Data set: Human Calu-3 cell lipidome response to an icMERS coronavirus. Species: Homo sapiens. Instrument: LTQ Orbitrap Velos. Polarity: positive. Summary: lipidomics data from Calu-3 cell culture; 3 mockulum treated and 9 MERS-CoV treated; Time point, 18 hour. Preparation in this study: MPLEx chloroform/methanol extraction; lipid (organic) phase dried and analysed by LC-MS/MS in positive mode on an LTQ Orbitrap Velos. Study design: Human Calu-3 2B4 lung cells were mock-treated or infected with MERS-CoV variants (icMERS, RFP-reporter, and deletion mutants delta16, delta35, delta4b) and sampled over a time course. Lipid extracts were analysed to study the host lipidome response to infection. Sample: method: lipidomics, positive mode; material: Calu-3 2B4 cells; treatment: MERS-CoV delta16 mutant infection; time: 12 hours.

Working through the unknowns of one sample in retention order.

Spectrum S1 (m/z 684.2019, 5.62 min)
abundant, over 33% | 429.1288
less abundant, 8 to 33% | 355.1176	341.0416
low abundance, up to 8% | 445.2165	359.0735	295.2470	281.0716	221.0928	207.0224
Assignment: Reads as siloxane background ion. This scan alone may not settle the call. (p = 0.93)

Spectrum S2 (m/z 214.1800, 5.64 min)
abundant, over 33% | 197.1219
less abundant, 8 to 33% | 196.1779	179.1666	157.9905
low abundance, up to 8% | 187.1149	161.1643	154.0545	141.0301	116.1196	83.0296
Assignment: Tentative composition C12H24NO2+. Some main peaks are unassigned, so the spectrum may be mixed.

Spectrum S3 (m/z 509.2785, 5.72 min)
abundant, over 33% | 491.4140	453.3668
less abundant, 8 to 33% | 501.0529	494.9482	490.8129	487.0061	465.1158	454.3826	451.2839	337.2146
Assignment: Tentative composition C29H43NaO4P+. This ion alone may not settle the call.

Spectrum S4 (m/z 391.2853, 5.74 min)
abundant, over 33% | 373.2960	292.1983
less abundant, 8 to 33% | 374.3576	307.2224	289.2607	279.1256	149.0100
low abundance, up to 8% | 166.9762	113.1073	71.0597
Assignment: Tentative composition C24H39O4+. This scan alone may not settle the call. Some main peaks are unassigned, so the spectrum may be mixed.

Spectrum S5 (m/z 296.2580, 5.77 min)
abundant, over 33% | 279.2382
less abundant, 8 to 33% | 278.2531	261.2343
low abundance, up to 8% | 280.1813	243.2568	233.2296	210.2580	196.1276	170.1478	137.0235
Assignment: Ion formula C18H34NO2+; adduct and structure open. This scan alone may not settle the call. Some main peaks are unassigned, so the spectrum may be mixed.

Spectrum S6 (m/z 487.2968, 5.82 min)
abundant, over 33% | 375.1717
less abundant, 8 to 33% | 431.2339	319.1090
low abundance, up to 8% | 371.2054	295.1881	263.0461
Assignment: [M+H]+ of C29H43O4P; best candidate, uncertain: CC(C)(C)c1cc2c(c(C(C)(C)C)c1)OP(=O)(O)Oc1c(cc(C(C)(C)C)cc1C(C)(C)C)C2. Class: Organic phosphoric acids and derivatives. (p = 0.53).
Peak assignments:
- 431.2339 = C25H36O4P+ (loss of C4H8)
- 375.1717 = C21H28O4P+
- 319.1090 = C17H20O4P+
Chance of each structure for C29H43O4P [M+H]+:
- CC(C)(C)c1cc2c(c(C(C)(C)C)c1)OP(=O)(O)Oc1c(cc(C(C)(C)C)cc1C(C)(C)C)C2 0.53
- CC(C)(C)c1ccc2c(C(C)(C)C)c1Cc1c(C(C)(C)C)ccc(c1C(C)(C)C)OP(=O)(O)O2 0.04
- COP1(=O)Oc2c(cc(C(C)(C)C)cc2C(C)(C)C)-c2cc(C(C)(C)C)cc(C(C)(C)C)c2O1 0.04
- CC(C)(C)c1cc2c(c(C(C)(C)C)c1)Cc1c(cc(C(C)(C)C)cc1C(C)(C)C)OP(=O)(O)O2 0.04
- none of these 0.35

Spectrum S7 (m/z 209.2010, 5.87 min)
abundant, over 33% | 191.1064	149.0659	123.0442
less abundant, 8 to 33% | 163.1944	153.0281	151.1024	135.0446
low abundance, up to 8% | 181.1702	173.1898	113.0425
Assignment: No confident formula. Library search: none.

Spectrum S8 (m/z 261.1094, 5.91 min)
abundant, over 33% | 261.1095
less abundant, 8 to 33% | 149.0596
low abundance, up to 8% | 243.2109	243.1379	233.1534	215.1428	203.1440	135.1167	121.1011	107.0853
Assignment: Ion C13H18NaO4+, likely [M+Na]+ of C13H18O4; structure open. This ion alone may not settle the call. (p = 0.72).
Peak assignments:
- 261.1095 = C13H18NaO4+ precursor
- 149.0596 = C9H9O2+
- 135.1167 = C10H15+
- 121.1011 = C9H13+
- 107.0853 = C8H11+

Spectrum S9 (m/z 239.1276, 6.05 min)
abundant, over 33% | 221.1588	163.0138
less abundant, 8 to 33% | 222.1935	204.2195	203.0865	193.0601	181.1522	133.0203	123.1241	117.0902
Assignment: Tentative composition C13H19O4+. This scan alone may not settle the call. Some main peaks are unassigned, so the spectrum may be mixed.

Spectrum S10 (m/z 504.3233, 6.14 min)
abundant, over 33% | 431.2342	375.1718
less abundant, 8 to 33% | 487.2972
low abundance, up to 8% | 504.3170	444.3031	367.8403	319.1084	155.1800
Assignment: Tentative composition C29H47NO4P+. (p = 0.59).
Peak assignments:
- 487.2972 = C29H44O4P+ (loss of NH3)
- 431.2342 = C25H36O4P+ (loss of C4H11N)
- 375.1718 = C21H28O4P+
- 319.1084 = C17H20O4P+
Chance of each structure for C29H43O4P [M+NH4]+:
- CC(C)(C)c1cc2c(c(C(C)(C)C)c1)OP(=O)(O)Oc1c(cc(C(C)(C)C)cc1C(C)(C)C)C2 0.47
- none of these 0.53

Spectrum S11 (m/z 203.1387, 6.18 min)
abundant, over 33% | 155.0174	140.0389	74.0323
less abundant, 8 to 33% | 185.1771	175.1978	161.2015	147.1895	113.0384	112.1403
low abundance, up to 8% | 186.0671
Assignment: Tentative composition C9H19N2O3+. This scan alone may not settle the call. Some main peaks are unassigned, so the spectrum may be mixed.

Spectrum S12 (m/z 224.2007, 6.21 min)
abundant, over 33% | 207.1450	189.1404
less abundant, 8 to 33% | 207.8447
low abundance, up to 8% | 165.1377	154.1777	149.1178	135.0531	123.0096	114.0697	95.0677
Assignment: Tentative composition C14H26NO+. Some main peaks are unassigned, so the spectrum may be mixed.

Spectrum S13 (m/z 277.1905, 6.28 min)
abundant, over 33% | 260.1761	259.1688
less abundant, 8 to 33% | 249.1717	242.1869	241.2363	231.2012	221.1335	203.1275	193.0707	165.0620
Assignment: Tentative composition C16H25N2O2+. This scan alone may not settle the call.

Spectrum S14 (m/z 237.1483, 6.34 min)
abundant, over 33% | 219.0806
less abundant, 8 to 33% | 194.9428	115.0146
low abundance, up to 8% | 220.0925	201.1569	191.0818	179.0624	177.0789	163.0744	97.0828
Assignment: Ion formula C14H21O3+; adduct and structure open. This scan alone may not settle the call. Some main peaks are unassigned, so the spectrum may be mixed.

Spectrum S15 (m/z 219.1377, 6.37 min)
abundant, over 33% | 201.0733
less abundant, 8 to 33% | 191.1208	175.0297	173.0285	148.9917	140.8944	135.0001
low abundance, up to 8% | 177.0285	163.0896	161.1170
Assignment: Ion formula C14H19O2+; adduct and structure open. This scan alone may not settle the call. Some main peaks are unassigned, so the spectrum may be mixed.

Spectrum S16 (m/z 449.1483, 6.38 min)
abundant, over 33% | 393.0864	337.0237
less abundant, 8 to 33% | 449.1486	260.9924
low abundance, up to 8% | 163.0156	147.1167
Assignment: Tentative composition C19H31O8P2+. This scan alone may not settle the call. (p = 0.71).
Peak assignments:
- 449.1486 = C19H31O8P2+ precursor
- 393.0864 = C15H23O8P2+ (loss of C4H8)
- 337.0237 = C11H15O8P2+
- 260.9924 = C5H11O8P2+
Chance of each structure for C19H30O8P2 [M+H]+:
- CC(C)(C)c1ccc(OP2(=O)OCC3(COP(=O)(O)OC3)CO2)c(C(C)(C)C)c1 0.32
- none of these 0.68

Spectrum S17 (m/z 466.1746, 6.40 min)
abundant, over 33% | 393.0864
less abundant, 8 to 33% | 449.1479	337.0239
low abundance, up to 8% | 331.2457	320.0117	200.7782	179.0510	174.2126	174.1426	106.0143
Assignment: Tentative composition C19H34NO8P2+. This ion alone may not settle the call. (p = 0.54).
Peak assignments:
- 449.1479 = C19H31O8P2+ (loss of NH3)
- 393.0864 = C15H23O8P2+ (loss of C4H11N)
- 337.0239 = C11H15O8P2+

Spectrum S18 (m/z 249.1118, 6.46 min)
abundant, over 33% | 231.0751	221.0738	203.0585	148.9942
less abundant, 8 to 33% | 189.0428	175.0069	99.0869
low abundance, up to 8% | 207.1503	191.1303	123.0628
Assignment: Ion formula C14H17O4+; adduct and structure open. This scan alone may not settle the call. Some main peaks are unassigned, so the spectrum may be mixed.

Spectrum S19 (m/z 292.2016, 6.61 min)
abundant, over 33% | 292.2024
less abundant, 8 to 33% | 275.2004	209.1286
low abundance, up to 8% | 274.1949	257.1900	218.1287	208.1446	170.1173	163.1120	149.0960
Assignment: Ion C16H26N3O2+, likely [M+H]+ of C16H25N3O2; structure open. (p = 0.88).
Peak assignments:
- 292.2024 = C16H26N3O2+ precursor
- 218.1287 = C12H16N3O+ (loss of C4H10O)
- 209.1286 = C11H17N2O2+ (loss of C5H9N)
- 208.1446 = C11H18N3O+ (loss of C5H8O)
- 170.1173 = C9H16NO2+
- 163.1120 = C11H15O+
- 149.0960 = C10H13O+

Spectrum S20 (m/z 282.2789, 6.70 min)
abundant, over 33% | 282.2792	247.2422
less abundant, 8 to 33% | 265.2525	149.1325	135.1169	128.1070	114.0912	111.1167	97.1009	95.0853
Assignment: Tentatively the lipid FA 18:1 amide (C18H35NO, [M+H]+). (p = 0.61).
Peak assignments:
- 282.2792 = C18H36NO+ precursor
- 265.2525 = C18H33O+ (loss of NH3)
- 247.2422 = C18H31+ (loss of H2O + NH3)
- 149.1325 = C11H17+
- 135.1169 = C10H15+
- 128.1070 = C7H14NO+
- 114.0912 = C6H12NO+
- 111.1167 = C8H15+
- 97.1009 = C7H13+
- 95.0853 = C7H11+

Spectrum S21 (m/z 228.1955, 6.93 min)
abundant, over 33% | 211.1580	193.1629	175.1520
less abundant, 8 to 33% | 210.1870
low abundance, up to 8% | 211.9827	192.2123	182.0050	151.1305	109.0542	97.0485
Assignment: Ion formula C13H26NO2+; adduct and structure open. This scan alone may not settle the call.

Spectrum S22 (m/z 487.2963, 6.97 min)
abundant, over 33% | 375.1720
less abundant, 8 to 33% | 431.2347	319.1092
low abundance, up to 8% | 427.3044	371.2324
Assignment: [M+H]+ of C29H43O4P; best candidate, uncertain: CC(C)(C)c1cc2c(c(C(C)(C)C)c1)OP(=O)(O)Oc1c(cc(C(C)(C)C)cc1C(C)(C)C)C2. Class: Organic phosphoric acids and derivatives. (p = 0.53).
Peak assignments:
- 431.2347 = C25H36O4P+ (loss of C4H8)
- 375.1720 = C21H28O4P+
- 319.1092 = C17H20O4P+
Chance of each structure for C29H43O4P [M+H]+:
- CC(C)(C)c1cc2c(c(C(C)(C)C)c1)OP(=O)(O)Oc1c(cc(C(C)(C)C)cc1C(C)(C)C)C2 0.53
- CC(C)(C)c1ccc2c(C(C)(C)C)c1Cc1c(C(C)(C)C)ccc(c1C(C)(C)C)OP(=O)(O)O2 0.04
- COP1(=O)Oc2c(cc(C(C)(C)C)cc2C(C)(C)C)-c2cc(C(C)(C)C)cc(C(C)(C)C)c2O1 0.04
- CC(C)(C)c1cc2c(c(C(C)(C)C)c1)Cc1c(cc(C(C)(C)C)cc1C(C)(C)C)OP(=O)(O)O2 0.04
- none of these 0.35

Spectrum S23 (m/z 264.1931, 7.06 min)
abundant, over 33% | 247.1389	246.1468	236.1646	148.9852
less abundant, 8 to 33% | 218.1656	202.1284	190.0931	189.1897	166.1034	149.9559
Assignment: Tentative composition C14H27NNaO2+. This ion alone may not settle the call. Some main peaks are unassigned, so the spectrum may be mixed.

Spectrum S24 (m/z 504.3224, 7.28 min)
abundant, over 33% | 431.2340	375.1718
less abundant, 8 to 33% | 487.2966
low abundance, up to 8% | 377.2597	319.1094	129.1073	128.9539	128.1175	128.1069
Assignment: Tentative composition C29H47NO4P+. (p = 0.59).
Peak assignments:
- 487.2966 = C29H44O4P+ (loss of NH3)
- 431.2340 = C25H36O4P+ (loss of C4H11N)
- 375.1718 = C21H28O4P+
- 319.1094 = C17H20O4P+
Chance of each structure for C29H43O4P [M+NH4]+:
- CC(C)(C)c1cc2c(c(C(C)(C)C)c1)OP(=O)(O)Oc1c(cc(C(C)(C)C)cc1C(C)(C)C)C2 0.47
- none of these 0.53

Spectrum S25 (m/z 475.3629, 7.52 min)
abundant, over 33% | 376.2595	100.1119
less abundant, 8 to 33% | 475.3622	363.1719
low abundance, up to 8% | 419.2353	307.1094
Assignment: Fragments with one fitting formula: 100.1119 C6H14N+. Tentative formulas, best first: C27H47N4O3+ 0.17. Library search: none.

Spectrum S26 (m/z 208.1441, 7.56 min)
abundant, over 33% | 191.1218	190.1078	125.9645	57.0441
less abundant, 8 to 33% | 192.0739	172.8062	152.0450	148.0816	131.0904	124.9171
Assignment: Tentative composition C11H18N3O+. This scan alone may not settle the call. Some main peaks are unassigned, so the spectrum may be mixed.

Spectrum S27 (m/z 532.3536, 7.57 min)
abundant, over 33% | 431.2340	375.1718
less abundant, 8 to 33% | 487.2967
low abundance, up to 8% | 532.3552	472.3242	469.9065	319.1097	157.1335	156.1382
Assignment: Neutral losses: C2H7N to 487.2967. Fragments with one fitting formula: 157.1335 C8H17N2O+. No confident formula. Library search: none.

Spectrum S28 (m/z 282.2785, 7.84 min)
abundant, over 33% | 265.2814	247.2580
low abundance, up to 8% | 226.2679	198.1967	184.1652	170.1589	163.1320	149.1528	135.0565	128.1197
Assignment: Tentative composition C18H36NO+. Some main peaks are unassigned, so the spectrum may be mixed.

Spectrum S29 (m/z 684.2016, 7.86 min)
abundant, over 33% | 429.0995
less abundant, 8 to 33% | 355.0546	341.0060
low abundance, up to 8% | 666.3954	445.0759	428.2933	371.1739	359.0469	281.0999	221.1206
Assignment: Reads as siloxane background ion. This scan alone may not settle the call. (p = 0.93)

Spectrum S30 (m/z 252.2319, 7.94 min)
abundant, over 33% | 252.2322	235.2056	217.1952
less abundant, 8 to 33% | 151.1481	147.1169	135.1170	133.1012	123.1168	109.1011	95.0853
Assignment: Ion C16H30NO+, likely [M+H]+ of C16H29NO; structure open. (p = 0.85).
Peak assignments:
- 252.2322 = C16H30NO+ precursor
- 235.2056 = C16H27O+ (loss of NH3)
- 217.1952 = C16H25+ (loss of H2O + NH3)
- 151.1481 = C11H19+
- 135.1170 = C10H15+
- 133.1012 = C10H13+
- 123.1168 = C9H15+
- 109.1011 = C8H13+
- 95.0853 = C7H11+
